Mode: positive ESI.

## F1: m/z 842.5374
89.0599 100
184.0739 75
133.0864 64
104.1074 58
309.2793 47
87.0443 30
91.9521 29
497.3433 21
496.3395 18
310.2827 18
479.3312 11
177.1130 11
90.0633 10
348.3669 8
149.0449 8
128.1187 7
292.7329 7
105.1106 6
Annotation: Unassigned. Eluted at 185 s. Energy setting: 27.5.

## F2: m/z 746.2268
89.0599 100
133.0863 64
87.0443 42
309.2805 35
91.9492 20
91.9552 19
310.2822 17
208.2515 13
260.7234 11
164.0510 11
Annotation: No annotation. Eluted at 182 s. Energy setting: 27.5.

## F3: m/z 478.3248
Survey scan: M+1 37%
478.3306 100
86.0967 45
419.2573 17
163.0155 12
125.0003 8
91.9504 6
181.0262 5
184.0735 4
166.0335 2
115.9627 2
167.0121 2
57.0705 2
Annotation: Likely the lipid LPC 16:0 (C24H50NO7P, [M+H-H2O]+). This scan alone may not settle the call. Eluted at 180 s. Energy setting: 27.5.
Peak assignments: 478.3306 = C24H49NO6P+ precursor; 419.2573 = C21H40O6P+; 184.0735 = C5H15NO4P+; 181.0262 = C5H10O5P+; 167.0121 = C4H8O5P+; 163.0155 = C5H8O4P+; 125.0003 = C2H6O4P+; 86.0967 = C5H12N+; 57.0705 = C4H9+

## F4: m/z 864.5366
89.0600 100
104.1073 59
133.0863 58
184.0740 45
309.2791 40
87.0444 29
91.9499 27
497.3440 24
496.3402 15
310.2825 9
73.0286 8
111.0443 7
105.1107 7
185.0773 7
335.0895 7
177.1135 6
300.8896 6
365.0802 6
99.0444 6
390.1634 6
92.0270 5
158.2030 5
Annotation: No confident match or formula. Eluted at 185 s. Energy setting: 27.5.

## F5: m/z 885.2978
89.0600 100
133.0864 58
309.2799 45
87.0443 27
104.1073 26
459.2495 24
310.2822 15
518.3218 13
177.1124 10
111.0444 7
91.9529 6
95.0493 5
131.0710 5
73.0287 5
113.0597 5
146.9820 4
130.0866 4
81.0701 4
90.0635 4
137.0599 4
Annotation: Unknown. The spectrum may be mixed. Eluted at 182 s. Energy setting: 27.5.

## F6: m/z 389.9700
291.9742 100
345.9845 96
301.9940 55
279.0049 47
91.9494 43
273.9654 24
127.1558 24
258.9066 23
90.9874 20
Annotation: Likely inorganic or metal-containing ion. Eluted at 176 s. Energy setting: 27.5.

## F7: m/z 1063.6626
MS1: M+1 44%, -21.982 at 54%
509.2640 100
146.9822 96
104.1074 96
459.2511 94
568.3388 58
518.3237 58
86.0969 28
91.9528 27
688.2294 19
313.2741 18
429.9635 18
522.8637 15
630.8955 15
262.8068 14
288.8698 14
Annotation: Best ion formula, uncertain: C52H100N2NaO14P2+. What was isolated is the M+2 isotope of that ion. Eluted at 179 s. Energy setting: 27.5.

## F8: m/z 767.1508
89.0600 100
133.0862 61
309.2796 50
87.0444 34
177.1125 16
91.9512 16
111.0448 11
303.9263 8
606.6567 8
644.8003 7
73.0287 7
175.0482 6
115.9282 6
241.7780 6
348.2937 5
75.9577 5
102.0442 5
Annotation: No confident match or formula. The spectrum may be mixed. Eluted at 180 s. Energy setting: 27.5.

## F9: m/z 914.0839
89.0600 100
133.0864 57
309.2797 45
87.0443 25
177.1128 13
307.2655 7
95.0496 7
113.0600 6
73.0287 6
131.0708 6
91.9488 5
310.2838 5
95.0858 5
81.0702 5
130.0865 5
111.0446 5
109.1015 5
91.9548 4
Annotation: Unknown. The spectrum may be mixed. Eluted at 180 s. Energy setting: 27.5.

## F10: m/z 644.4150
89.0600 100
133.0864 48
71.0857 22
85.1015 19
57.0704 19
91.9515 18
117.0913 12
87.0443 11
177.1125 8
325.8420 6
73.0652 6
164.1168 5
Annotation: Tentative formulas, best first: C37H58NO8+ (81% of fragment height). The spectrum may be mixed. Eluted at 183 s. Energy setting: 27.5.

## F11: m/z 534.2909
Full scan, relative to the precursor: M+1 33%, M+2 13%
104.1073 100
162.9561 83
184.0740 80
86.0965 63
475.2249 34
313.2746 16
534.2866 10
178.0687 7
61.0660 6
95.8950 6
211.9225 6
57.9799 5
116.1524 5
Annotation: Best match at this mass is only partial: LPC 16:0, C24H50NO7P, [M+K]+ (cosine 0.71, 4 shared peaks). Eluted at 180 s. Energy setting: 27.5.

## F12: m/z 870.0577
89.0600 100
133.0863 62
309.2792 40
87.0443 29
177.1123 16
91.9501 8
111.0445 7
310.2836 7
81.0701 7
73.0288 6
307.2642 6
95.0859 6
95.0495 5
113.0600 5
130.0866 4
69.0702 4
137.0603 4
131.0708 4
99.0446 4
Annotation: Unassigned. The spectrum may be mixed. Eluted at 182 s. Energy setting: 27.5.

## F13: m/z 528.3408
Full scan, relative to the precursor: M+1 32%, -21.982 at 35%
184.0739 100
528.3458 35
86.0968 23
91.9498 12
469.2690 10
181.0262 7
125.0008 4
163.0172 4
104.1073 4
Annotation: Tentative formulas, best first: C26H52NNaO6P+ (79% of fragment height). Neutral losses: C3H9N to 469.2690. Eluted at 179 s. Energy setting: 27.5.

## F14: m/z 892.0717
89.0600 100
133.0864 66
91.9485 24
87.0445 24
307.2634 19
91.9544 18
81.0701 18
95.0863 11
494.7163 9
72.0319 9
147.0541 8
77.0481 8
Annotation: Unassigned. Eluted at 185 s. Energy setting: 27.5.

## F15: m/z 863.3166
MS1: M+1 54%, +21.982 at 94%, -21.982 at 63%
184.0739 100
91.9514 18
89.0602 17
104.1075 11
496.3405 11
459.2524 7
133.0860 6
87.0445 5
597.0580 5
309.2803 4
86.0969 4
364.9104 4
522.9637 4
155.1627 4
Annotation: Unknown. Eluted at 180 s. Energy setting: 27.5.

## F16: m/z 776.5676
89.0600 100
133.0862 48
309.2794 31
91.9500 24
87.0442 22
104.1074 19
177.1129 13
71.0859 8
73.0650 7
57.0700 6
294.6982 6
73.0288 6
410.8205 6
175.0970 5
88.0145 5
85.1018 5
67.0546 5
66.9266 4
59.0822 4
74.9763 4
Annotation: Ion C38H82NO14+, likely [M+NH4]+ of C38H78O14; structure open. Likely class: Organooxygen compounds. This scan alone may not settle the call. Eluted at 185 s. Energy setting: 27.5.
Peak assignments: 309.2794 = C20H37O2+; 177.1129 = C8H17O4+; 175.0970 = C8H15O4+; 133.0862 = C6H13O3+; 89.0600 = C4H9O2+; 87.0442 = C4H7O2+; 85.1018 = C6H13+; 73.0650 = C4H9O+; 73.0288 = C3H5O2+; 71.0859 = C5H11+; 67.0546 = C5H7+; 57.0700 = C4H9+
Candidates for C38H78O14 [M+NH4]+, with the chance of each: CCCCCCCCCCCCOCCOCCOCCOCCOCCOCCOCCOCCOCCOCCOCCOCCOCCO: 0.30; something else: 0.70

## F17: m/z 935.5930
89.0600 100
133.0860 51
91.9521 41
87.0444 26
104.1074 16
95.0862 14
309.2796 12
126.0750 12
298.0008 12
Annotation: Not annotated. Eluted at 183 s. Energy setting: 27.5.

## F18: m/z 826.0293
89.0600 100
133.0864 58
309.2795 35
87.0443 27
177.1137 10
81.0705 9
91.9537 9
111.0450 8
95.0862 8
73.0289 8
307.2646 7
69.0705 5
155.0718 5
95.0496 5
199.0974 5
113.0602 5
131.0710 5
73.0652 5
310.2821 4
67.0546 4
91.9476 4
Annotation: Unknown. The spectrum may be mixed. Eluted at 182 s. Energy setting: 27.5.

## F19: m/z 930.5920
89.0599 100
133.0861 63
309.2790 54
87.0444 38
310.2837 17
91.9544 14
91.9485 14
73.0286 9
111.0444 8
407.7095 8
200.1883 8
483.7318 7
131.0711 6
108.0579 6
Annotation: Unassigned. Eluted at 185 s. Energy setting: 27.5.

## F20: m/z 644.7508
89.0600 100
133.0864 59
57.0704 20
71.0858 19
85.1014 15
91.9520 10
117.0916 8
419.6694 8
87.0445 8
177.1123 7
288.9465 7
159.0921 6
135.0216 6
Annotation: Unknown. The spectrum may be mixed. Eluted at 183 s. Energy setting: 27.5.

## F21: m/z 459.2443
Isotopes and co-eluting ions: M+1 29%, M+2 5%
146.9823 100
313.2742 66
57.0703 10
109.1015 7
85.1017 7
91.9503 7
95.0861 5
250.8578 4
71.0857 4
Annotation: Best ion formula, uncertain: C21H41NaO7P+. Likely class: Glycerophospholipids. Eluted at 180 s. Energy setting: 27.5.
Peak assignments: 313.2742 = C19H37O3+; 146.9823 = C2H5NaO4P+; 109.1015 = C8H13+; 95.0861 = C7H11+; 85.1017 = C6H13+; 71.0857 = C5H11+; 57.0703 = C4H9+
Candidates for C21H41O7P [M+Na]+, with the chance of each: CCCCCCCCCCCCCCCC(=O)OCC(O)COP1(=O)OCCO1 (in silico): 0.12; something else: 0.88

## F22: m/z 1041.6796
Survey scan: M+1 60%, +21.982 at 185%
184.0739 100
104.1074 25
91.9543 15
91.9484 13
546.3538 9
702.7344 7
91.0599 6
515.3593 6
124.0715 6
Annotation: Best ion formula, uncertain: C52H101N2O14P2+. What was isolated is the M+2 isotope of that ion. Eluted at 180 s. Energy setting: 27.5.

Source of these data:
MS platform: Thermo Q Exactive Orbitrap
Run type: pooled QC
Sample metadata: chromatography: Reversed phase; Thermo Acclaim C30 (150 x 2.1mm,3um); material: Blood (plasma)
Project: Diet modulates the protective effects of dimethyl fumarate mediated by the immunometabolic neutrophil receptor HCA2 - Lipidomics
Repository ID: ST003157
